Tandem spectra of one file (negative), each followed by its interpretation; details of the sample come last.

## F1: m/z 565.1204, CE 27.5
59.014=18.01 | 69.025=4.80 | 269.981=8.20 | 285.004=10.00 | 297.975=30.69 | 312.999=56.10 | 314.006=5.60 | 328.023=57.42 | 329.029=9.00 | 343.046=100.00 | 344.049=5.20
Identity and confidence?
[M+CH3COO]- of C23H22O13; a weak lead is TMEG, COc1cc2c(=O)oc3c(OC)c(OC4OC(CO)C(O)C(O)C4O)cc4c(=O)oc(c1OC)c2c34 or something close to it. Estimated probability 0.51.
Structure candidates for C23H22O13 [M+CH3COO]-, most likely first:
  TMEG, COc1cc2c(=O)oc3c(OC)c(OC4OC(CO)C(O)C(O)C4O)cc4c(=O)oc(c1OC)c2c34 (0.13)
  COc1cc2c(=O)oc3c(OC)c(OC4C(O)C(O)OC(CO)C4O)cc4c(=O)oc(c1OC)c2c34 (0.06)
  COc1cc2c(=O)oc3c(OC)c(OC4OC(OC)C(O)C(O)C4O)cc4c(=O)oc(c1OC)c2c34 (0.03)
  something else (0.78)
Peak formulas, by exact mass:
  59.014: C2H3O2-
  343.046: C17H11O8-

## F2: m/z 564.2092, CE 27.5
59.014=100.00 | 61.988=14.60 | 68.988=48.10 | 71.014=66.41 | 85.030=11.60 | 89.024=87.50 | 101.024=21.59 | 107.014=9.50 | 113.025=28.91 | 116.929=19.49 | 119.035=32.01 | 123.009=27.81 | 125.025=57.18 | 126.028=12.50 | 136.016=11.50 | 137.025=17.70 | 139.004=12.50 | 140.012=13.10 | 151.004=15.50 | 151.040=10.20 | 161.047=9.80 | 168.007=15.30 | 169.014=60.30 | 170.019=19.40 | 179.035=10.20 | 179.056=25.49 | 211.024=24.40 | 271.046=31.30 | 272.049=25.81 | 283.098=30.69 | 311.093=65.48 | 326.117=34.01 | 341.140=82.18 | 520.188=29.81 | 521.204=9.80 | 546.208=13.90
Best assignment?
Tentative composition C27H34NO12-. Estimated probability 0.63.
Peak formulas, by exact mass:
  59.014: C2H3O2-
  71.014: C3H3O2-
  85.030: C4H5O2-
  89.024: C3H5O3-
  101.024: C4H5O3-
  113.025: C5H5O3-
  119.035: C4H7O4-
  125.025: C6H5O3-
  136.016: C7H4O3-•
  137.025: C7H5O3-
  140.012: C6H4O4-•
  151.040: C8H7O3-
  161.047: C6H9O5-
  168.007: C7H4O5-•
  169.014: C7H5O5-
  179.035: C9H7O4-
  179.056: C6H11O6-
  211.024: C9H7O6-
  271.046: C11H11O8-
  283.098: C17H15O4-
  311.093: C18H15O5-
  326.117: C19H18O5-•
  341.140: C20H21O5-
  521.204: C26H33O11- loss of HNCO

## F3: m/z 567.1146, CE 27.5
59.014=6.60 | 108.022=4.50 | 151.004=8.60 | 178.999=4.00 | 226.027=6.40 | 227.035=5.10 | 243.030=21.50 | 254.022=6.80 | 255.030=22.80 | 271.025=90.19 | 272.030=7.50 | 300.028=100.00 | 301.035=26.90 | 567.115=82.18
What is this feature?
[M-H]- of C28H24O13; a weak lead is O=C(OC1C(Oc2c(-c3ccc(O)c(O)c3)oc3cc(O)cc(O)c3c2=O)OC(CO)C(O)C1O)c1ccccc1 or something close to it. Likely class: Flavonoids. Estimated probability 0.53.
Structure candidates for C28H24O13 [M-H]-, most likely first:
  O=C(OCC1OC(Oc2c(-c3ccc(O)c(O)c3)oc3cc(O)cc(O)c3c2=O)C(O)C(O)C1O)c1ccccc1 (0.30)
  O=C(OC1C(Oc2c(-c3ccc(O)c(O)c3)oc3cc(O)cc(O)c3c2=O)OC(CO)C(O)C1O)c1ccccc1 (0.11)
  O=C(OC1C(CO)OC(Oc2c(-c3ccc(O)c(O)c3)oc3cc(O)cc(O)c3c2=O)C(O)C1O)c1ccccc1 (in silico) (0.03)
  something else (0.56)
Peak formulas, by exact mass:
  59.014: C2H3O2-
  227.035: C13H7O4-
  243.030: C13H7O5-
  300.028: C15H8O7-•
  567.115: precursor

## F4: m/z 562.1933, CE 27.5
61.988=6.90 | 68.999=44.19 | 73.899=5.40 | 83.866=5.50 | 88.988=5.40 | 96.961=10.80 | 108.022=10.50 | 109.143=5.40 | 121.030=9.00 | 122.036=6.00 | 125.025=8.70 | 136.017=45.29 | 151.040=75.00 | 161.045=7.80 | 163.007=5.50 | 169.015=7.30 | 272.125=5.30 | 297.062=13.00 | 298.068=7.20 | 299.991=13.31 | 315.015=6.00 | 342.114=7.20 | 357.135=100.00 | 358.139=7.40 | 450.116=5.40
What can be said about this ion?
Small ions: 125.025 C6H5O3-, 122.036 C5H4N3O-. No confident formula. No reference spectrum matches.

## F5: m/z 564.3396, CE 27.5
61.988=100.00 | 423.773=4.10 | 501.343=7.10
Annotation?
Tentative formulas, best first: C27H50NO11- 0.84. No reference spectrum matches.

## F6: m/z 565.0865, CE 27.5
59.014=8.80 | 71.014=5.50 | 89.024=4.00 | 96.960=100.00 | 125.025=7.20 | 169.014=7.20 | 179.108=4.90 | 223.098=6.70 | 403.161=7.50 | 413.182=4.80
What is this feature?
Small ions: 125.025 C6H5O3-, 71.014 C3H3O2-, 59.014 C2H3O2-. Tentative formulas, best first: C21H25O16S- 0.16. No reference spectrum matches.

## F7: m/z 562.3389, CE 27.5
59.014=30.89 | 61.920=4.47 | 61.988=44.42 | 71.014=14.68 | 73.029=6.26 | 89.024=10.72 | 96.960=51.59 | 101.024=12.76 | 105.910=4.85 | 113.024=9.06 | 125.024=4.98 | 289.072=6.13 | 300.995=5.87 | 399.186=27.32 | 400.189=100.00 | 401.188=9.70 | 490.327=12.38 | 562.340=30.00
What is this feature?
Small ions: 113.024 C5H5O3-, 101.024 C4H5O3-, 89.024 C3H5O3-, 73.029 C3H5O2-, 71.014 C3H3O2-, 59.014 C2H3O2-. No confident formula. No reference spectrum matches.

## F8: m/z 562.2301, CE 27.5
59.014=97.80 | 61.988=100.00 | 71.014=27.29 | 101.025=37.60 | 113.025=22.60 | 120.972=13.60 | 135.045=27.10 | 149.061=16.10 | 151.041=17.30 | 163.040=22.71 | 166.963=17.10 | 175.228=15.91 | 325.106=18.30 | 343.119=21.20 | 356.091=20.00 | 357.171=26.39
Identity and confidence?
Small ions: 113.025 C5H5O3-, 101.025 C4H5O3-, 71.014 C3H3O2-, 59.014 C2H3O2-. Commonly read as 113.025 (hexuronic acid or hexose fragment), though other structures fit. No confident formula. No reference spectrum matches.

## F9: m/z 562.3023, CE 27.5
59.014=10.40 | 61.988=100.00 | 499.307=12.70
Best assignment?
Small ions: 59.014 C2H3O2-. Tentative formulas, best first: C30H44NO9- 0.86. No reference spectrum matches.

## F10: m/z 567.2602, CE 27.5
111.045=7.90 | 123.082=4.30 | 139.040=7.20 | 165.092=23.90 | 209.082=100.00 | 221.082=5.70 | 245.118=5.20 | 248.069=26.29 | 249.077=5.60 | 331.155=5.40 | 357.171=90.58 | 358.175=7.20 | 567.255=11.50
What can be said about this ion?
Small ions: 139.040 C7H7O3-, 111.045 C6H7O2-. No confident formula. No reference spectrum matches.

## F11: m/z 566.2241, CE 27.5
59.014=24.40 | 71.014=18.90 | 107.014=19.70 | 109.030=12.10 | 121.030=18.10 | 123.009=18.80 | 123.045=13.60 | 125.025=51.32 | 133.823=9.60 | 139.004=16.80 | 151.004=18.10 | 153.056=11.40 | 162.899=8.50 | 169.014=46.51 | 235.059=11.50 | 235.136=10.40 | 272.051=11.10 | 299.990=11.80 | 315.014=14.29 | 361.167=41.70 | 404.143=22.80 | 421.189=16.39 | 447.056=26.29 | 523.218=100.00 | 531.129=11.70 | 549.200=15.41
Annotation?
Tentative composition C27H36NO12-. Estimated probability 0.60.
Peak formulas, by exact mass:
  59.014: C2H3O2-
  71.014: C3H3O2-
  109.030: C6H5O2-
  121.030: C7H5O2-
  123.045: C7H7O2-
  125.025: C6H5O3-
  153.056: C8H9O3-
  169.014: C7H5O5-
  361.167: C20H25O6-
  421.189: C22H29O8-
  523.218: C26H35O11- loss of HNCO
  549.200: C27H33O12- loss of NH3

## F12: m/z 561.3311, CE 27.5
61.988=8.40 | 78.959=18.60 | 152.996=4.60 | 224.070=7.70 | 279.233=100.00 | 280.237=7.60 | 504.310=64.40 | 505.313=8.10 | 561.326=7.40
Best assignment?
Tentative composition C27H50N2O8P-. Estimated probability 0.50.
Structure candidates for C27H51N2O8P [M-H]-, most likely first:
  CCCCCC=CCC=CCCCCCCCC(=O)OCC(COP(=O)(O)OCCN(C)C)OC(=O)NC (in silico) (0.13)
  something else (0.87)
Peak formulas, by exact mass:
  78.959: O3P-
  152.996: C3H6O5P-
  224.070: C7H15NO5P-
  279.233: C18H31O2-
  504.310: C25H47NO7P- loss of C2H3NO
  561.326: precursor

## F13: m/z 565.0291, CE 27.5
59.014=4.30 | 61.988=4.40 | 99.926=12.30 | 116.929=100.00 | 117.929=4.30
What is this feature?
Reads as inorganic or metal-containing ion. Estimated probability 0.80.

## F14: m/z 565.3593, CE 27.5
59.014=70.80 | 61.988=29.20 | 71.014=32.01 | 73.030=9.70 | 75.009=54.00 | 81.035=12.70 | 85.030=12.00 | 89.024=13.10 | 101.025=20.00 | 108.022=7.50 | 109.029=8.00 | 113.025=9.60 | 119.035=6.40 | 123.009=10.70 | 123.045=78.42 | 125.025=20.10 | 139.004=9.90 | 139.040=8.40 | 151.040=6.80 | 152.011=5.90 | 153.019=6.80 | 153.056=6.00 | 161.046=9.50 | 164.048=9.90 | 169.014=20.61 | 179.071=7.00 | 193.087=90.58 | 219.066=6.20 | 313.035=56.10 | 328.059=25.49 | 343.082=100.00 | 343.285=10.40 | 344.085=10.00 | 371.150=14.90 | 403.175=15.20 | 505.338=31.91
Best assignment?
Tentative composition C28H53O11-. Estimated probability 0.63.
Peak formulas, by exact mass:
  59.014: C2H3O2-
  71.014: C3H3O2-
  73.030: C3H5O2-
  75.009: C2H3O3-
  81.035: C5H5O-
  85.030: C4H5O2-
  89.024: C3H5O3-
  101.025: C4H5O3-
  109.029: C6H5O2-
  113.025: C5H5O3-
  119.035: C4H7O4-
  123.045: C7H7O2-
  125.025: C6H5O3-
  139.040: C7H7O3-
  151.040: C8H7O3-
  153.019: C7H5O4-
  153.056: C8H9O3-
  161.046: C6H9O5-
  169.014: C7H5O5-
  179.071: C10H11O3-
  193.087: C11H13O3-
  219.066: C12H11O4-
  343.285: C20H39O4-
  505.338: C26H49O9- loss of C2H4O2

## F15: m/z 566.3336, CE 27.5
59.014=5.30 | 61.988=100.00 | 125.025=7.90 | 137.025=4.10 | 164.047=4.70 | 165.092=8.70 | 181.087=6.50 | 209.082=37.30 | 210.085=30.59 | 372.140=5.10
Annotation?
Small ions: 125.025 C6H5O3-, 59.014 C2H3O2-. No confident formula. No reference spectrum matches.

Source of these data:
Species named by the depositors: Callistemon rigidus
Mass spectrometer: Q Exactive
Data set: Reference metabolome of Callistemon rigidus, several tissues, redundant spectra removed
